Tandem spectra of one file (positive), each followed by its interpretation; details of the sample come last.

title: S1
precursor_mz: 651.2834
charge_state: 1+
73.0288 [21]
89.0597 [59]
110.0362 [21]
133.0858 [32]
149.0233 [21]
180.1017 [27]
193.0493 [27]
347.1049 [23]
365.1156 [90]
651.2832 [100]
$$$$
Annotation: Small ions: 89.0597 C4H9O2+, 73.0288 C3H5O2+. Elutes at 12.4 min. CE 30.

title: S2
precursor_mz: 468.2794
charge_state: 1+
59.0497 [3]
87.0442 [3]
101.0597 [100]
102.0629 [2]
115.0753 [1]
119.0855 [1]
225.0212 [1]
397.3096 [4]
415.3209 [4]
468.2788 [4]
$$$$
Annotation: Small ions: 101.0597 C5H9O2+. Tentative formulas, best first: C21H42NO10+ (score 0.72, explains 76%). Top candidate: [M+NH4]+ of C21H38O10. Elutes at 12.8 min. CE 30.

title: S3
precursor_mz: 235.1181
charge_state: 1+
57.0706 [9] C4H9+
91.0544 [10] C7H7+
107.0854 [91] C8H11+
119.0859 [15] C9H11+
133.0649 [10] C9H9O+
135.0803 [100] C9H11O+
144.9581 [12]
169.0347 [11]
207.0106 [15]
225.0208 [21]
$$$$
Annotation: Best ion formula, uncertain: C10H19O6+. (p = 0.74). Elutes at 12.5 min. CE 30.

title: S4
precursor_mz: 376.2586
57.0705 [12] C4H9+
209.1284 [7] C11H17N2O2+
218.1289 [2] C12H16N3O+
275.1752 [4] C16H23N2O2+
292.2019 [6] C16H26N3O2+
293.1849 [6] C16H25N2O3+
302.1862 [12] C17H24N3O2+
340.2716 [5]
358.2833 [7]
376.2589 [100] C21H34N3O3+ (precursor)
$$$$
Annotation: Likely CC(C)(C)C(=O)Nc1cc(NC(=O)C(C)(C)C)cc(NC(=O)C(C)(C)C)c1 (C21H33N3O3, [M+H]+). Likely class: Benzene and substituted derivatives. (p = 0.72). Elutes at 12.6 min. CE 30.
Ranked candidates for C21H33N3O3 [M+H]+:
- CC(C)(C)C(=O)Nc1cc(NC(=O)C(C)(C)C)cc(NC(=O)C(C)(C)C)c1: 0.72
- other: 0.28

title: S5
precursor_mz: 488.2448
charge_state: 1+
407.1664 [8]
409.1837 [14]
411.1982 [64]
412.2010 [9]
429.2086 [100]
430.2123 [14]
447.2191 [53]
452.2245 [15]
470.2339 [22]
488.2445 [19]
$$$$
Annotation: Neutral losses: H2O to 470.2339, 2 H2O to 452.2245. Elutes at 12.6 min. CE 30.

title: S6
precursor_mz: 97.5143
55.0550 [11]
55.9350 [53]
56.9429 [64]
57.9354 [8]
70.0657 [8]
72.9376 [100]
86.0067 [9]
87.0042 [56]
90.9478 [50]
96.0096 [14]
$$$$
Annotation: Unknown. The spectrum may be mixed. Elutes at 12.7 min. CE 30.

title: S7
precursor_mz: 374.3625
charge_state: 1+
67.9059 [5]
70.0656 [5] C4H8N+
81.0702 [4] C6H9+
88.0758 [12] C4H10NO+
102.0913 [9] C5H12NO+
149.1327 [4] C11H17+
163.0389 [6]
312.3262 [31] C20H42NO+
357.2789 [23]
374.3631 [100] C22H48NO3+ (precursor)
$$$$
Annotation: Tentatively hexadecyl-tris(2-hydroxyethyl)azanium, CCCCCCCCCCCCCCCC[N+](CCO)(CCO)CCO or a related isomer (C22H48NO3, [M]+). This scan alone may not settle the call. (p = 0.53). Elutes at 13.0 min. CE 30.
Ranked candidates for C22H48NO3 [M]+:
- hexadecyl-tris(2-hydroxyethyl)azanium, CCCCCCCCCCCCCCCC[N+](CCO)(CCO)CCO: 0.53
- other: 0.47

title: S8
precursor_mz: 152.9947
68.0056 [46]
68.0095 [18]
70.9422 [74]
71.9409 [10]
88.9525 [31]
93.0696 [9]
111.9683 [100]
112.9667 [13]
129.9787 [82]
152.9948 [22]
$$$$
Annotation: Reads as inorganic or metal-containing ion. (p = 0.80). Elutes at 12.9 min. CE 30.

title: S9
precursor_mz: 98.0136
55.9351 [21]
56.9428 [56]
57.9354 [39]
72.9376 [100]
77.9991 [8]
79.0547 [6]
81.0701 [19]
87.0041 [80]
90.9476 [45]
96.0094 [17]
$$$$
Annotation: No annotation. The spectrum may be mixed. Elutes at 12.5 min. CE 30.

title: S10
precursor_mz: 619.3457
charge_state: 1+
59.0497 [16] C3H7O+
89.0597 [23]
133.0857 [12]
148.0732 [23] C7H11NNaO+
202.0836 [78] C10H13NNaO2+
206.0573 [10] C12H9NNaO+
302.0785 [12]
315.1677 [100]
327.1678 [21]
619.3459 [77] C33H48N4NaO6+ (precursor)
$$$$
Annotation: Tentatively Stercobilinogen, CCC1C(=O)NC(Cc2[nH]c(Cc3[nH]c(CC4NC(=O)C(C)C4CC)c(C)c3CCC(=O)O)c(CCC(=O)O)c2C)C1C (C33H48N4O6, [M+Na]+). (p = 0.70). Elutes at 12.4 min. CE 30.
Ranked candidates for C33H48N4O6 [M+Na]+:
- Stercobilinogen, CCC1C(=O)NC(Cc2[nH]c(Cc3[nH]c(CC4NC(=O)C(C)C4CC)c(C)c3CCC(=O)O)c(CCC(=O)O)c2C)C1C: 0.70
- other: 0.30

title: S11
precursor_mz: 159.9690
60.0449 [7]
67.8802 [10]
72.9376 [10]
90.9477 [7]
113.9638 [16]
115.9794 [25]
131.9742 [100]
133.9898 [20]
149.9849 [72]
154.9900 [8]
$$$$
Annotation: Reads as inorganic or metal-containing ion. (p = 0.80). Elutes at 12.8 min. CE 30.

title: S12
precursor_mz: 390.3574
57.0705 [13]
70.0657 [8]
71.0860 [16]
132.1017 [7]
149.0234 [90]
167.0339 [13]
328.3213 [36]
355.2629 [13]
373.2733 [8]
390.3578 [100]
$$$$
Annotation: Composition C22H48NO4+; not identified further. Elutes at 12.6 min. CE 30.

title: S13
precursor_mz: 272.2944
55.0549 [7] C4H7+
57.0705 [9] C4H9+
69.0704 [12] C5H9+
71.0860 [5] C5H11+
83.0858 [12] C6H11+
90.0549 [22]
97.1013 [7] C7H13+
254.2841 [100] C17H36N+
255.2885 [6]
272.2946 [38] C17H38NO+ (precursor)
$$$$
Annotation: Tentatively the lipid SPB 17:0;O (C17H37NO, [M+H]+). (p = 0.78). Elutes at 13.0 min. CE 30.

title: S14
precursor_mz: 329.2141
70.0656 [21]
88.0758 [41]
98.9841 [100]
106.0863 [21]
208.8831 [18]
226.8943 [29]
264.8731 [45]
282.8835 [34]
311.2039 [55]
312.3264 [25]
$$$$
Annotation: Neutral losses: H2O to 311.2039. Small ions: 106.0863 C4H12NO2+, 88.0758 C4H10NO+, 70.0656 C4H8N+. The spectrum may be mixed. Elutes at 13.0 min. CE 30.

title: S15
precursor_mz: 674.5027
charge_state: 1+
57.0341 [7] C3H5O+
59.0497 [100] C3H7O+
87.0441 [10] C4H7O2+
89.0597 [18] C4H9O2+
110.0361 [7]
117.0909 [34] C6H13O2+
133.0857 [9]
175.1327 [16] C9H19O3+
233.1745 [10] C12H25O4+
674.5054 [8] C33H72NO12+ (precursor)
$$$$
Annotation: Likely PPG (11), CC(O)COC(C)COC(C)COC(C)COC(C)COC(C)COC(C)COC(C)COC(C)COC(C)COC(C)CO (C33H68O12, [M+NH4]+). (p = 0.90). Elutes at 12.9 min. CE 30.
Ranked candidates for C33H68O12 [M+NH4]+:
- PPG (11), CC(O)COC(C)COC(C)COC(C)COC(C)COC(C)COC(C)COC(C)COC(C)COC(C)COC(C)CO: 0.90
- other: 0.10

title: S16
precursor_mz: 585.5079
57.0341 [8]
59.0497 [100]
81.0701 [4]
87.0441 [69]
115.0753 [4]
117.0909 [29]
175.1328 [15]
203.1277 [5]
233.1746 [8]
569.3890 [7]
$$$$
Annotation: Tentative formulas, best first: C35H69O6+ (score 0.89, explains 95%). Top candidate: [M+H]+ of C35H68O6. If C35H69O6+: assigned ions: 233.1746 C12H25O4+, 203.1277 C10H19O4+, 175.1328 C9H19O3+, 117.0909 C6H13O2+, 115.0753 C6H11O2+, 87.0441 C4H7O2+, 59.0497 C3H7O+, 57.0341 C3H5O+. Elutes at 13.0 min. CE 30.

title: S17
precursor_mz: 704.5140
59.0498 [100] C3H7O+
73.0289 [24] C3H5O2+
87.0442 [27] C4H7O2+
89.0598 [67] C4H9O2+
110.0363 [19] C6H6O2+•
117.0909 [32] C6H13O2+
133.0858 [31]
149.0234 [16] C8H5O3+
193.0496 [20] C10H9O4+
206.0574 [19] C11H10O4+•
$$$$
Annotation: Best ion formula, uncertain: C34H74NO13+. This spectrum alone may not be enough to confirm it. (p = 0.79). Elutes at 12.7 min. CE 30.
Ranked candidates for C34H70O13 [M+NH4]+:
- CCCCCCCCCCOCCOCCOCCOCCOCCOCCOCCOCCOCCOCCOCCOCCO: 0.38
- other: 0.62

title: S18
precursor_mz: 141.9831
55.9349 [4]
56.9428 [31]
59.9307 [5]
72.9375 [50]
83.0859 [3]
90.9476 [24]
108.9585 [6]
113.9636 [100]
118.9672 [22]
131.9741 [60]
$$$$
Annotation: Reads as inorganic or metal-containing ion. (p = 0.80) The spectrum may be mixed. Elutes at 12.8 min. CE 30.

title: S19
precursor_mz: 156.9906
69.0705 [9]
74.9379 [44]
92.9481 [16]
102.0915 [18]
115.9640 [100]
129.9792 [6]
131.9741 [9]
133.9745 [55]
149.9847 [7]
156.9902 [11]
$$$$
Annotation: Reads as inorganic or metal-containing ion. (p = 0.80). Elutes at 12.5 min. CE 30.

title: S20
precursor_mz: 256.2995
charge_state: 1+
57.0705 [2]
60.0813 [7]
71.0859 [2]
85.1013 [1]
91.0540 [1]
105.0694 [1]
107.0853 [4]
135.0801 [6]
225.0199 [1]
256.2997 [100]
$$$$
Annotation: Likely formula C17H38N ([M]+, ion C17H38N+). Elutes at 12.9 min. CE 30.

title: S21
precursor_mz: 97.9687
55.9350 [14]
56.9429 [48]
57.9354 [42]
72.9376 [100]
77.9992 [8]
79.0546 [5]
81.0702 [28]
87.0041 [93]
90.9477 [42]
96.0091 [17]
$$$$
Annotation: Unknown. The spectrum may be mixed. Elutes at 12.5 min. CE 30.

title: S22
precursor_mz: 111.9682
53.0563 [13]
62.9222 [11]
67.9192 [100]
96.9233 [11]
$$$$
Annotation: Reads as inorganic or metal-containing ion. (p = 0.65) The spectrum may be mixed. Elutes at 12.9 min. CE 30.

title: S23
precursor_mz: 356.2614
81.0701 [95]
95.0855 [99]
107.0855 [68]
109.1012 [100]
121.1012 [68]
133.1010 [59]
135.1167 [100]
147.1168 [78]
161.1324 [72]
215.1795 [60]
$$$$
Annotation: Tentative formulas, best first: C20H38NO2S+ (score 0.86, explains 82%). Top candidate: [M+H]+ of C20H37NO2S. If C20H38NO2S+: assigned ions: 161.1324 C12H17+, 147.1168 C11H15+, 135.1167 C10H15+, 121.1012 C9H13+, 109.1012 C8H13+, 107.0855 C8H11+, 95.0855 C7H11+, 81.0701 C6H9+. Elutes at 12.6 min. CE 30.

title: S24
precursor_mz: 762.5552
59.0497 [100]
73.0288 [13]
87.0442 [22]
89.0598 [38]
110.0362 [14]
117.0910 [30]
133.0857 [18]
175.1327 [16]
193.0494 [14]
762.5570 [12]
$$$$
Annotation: Small ions: 117.0910 C6H13O2+, 89.0598 C4H9O2+, 87.0442 C4H7O2+, 73.0288 C3H5O2+, 59.0497 C3H7O+. Elutes at 12.9 min. CE 30.

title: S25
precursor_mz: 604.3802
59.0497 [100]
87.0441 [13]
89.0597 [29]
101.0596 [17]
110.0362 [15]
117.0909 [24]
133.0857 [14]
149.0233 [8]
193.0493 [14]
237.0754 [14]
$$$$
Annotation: Small ions: 117.0909 C6H13O2+, 101.0596 C5H9O2+, 89.0597 C4H9O2+, 87.0441 C4H7O2+, 59.0497 C3H7O+. Tentative formulas, best first: C32H55NNaO8+ (score 0.14, explains 94%). The spectrum may be mixed. Elutes at 12.9 min. CE 30.

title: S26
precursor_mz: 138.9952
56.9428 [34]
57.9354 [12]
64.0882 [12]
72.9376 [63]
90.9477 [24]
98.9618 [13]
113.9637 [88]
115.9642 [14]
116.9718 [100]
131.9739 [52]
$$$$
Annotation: Reads as inorganic or metal-containing ion. (p = 0.80). Elutes at 12.8 min. CE 30.

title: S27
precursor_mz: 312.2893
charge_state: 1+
67.0547 [10] C5H7+
69.0704 [20] C5H9+
79.0545 [8] C6H7+
81.0701 [15] C6H9+
83.0857 [11] C6H11+
86.0602 [53] C4H8NO+
95.0855 [18] C7H11+
97.1011 [9] C7H13+
109.1012 [9] C8H13+
294.2792 [100] C19H36NO+
$$$$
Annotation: Tentatively the lipid SPB 19:2;O2 (C19H37NO2, [M+H]+). (p = 0.88). Elutes at 12.6 min. CE 30.

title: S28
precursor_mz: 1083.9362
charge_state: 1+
81.0701 [100] C6H9+
93.0699 [35] C7H9+
95.0855 [97] C7H11+
107.0855 [46] C8H11+
109.1012 [86] C8H13+
121.1011 [53] C9H13+
123.1167 [47] C9H15+
135.1167 [46] C10H15+
149.1326 [53] C11H17+
885.8207 [96]
$$$$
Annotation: Best ion formula, uncertain: C65H127O11+. (p = 0.51). Elutes at 13.0 min. CE 30.
Ranked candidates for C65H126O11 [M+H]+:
- Hypsiziprenol-A13, C=CC(C)(O)CCC=C(C)CCCC(C)(O)CCCC(C)(O)CCCC(C)(O)CCCC(C)(O)CCCC(C)(O)CCCC(C)(O)CCCC(C)(O)CCCC(C)(O)CCCC(C)(O)CCCC(C)(O)CCC=C(C)C: 0.11
- other: 0.89

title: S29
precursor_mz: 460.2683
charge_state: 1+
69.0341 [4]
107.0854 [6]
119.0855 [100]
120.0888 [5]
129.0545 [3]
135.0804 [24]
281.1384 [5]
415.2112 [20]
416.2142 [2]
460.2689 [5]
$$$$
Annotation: Neutral losses: C2H7N to 415.2112. Tentative formulas, best first: C26H38NO6+ (score 0.66, explains 89%). If C26H38NO6+: main product ions: 415.2112 C24H31O6+, 281.1384 C15H21O5+, 135.0804 C9H11O+, 119.0855 C9H11+, 107.0854 C8H11+. Elutes at 12.7 min. CE 30.

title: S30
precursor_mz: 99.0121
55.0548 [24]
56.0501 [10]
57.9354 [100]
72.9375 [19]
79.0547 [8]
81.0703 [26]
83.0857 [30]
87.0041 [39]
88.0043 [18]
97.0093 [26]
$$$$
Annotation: Unassigned. The spectrum may be mixed. Elutes at 12.9 min. CE 30.

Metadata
MS platform: Thermo Scientific Q Exactive Plus
Repository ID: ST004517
